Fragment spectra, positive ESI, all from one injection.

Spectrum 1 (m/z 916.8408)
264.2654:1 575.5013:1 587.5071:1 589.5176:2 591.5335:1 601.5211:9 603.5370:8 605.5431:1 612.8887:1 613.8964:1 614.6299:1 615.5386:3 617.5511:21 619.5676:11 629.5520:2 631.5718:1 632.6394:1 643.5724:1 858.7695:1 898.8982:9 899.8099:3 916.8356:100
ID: Precursor loses NH3 to 899.8099. Assigned ions: 619.5676 C40H75O4+, 617.5511 C40H73O4+. Tentative composition C58H110NO6+. Elutes at 10.8 min.

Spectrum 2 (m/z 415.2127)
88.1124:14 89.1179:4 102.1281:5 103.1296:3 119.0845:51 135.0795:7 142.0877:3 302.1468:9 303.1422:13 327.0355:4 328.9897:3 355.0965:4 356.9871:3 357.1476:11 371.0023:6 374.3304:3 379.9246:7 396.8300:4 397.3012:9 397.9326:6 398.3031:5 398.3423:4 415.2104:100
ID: By mass alone: 102.1281 C6H16N+, 88.1124 C5H14N+. Elutes at 12.2 min.

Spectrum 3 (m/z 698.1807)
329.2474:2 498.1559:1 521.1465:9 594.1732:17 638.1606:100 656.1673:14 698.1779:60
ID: Precursor loses C2H2O to 656.1673, C2H4O2 to 638.1606. Elutes at 10.9 min.

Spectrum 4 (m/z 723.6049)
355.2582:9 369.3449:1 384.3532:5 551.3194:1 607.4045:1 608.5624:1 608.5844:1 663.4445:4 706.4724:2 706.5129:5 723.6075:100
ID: Ion formula C49H80NaO2+; adduct and structure open. This ion alone may not settle the call. Elutes at 10.9 min.

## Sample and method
Source: Mus musculus
Material: plasma
Strain: C57BL/6
Time: 24 weeks of age
Treatment: high-fat diet plus streptozotocin
Project: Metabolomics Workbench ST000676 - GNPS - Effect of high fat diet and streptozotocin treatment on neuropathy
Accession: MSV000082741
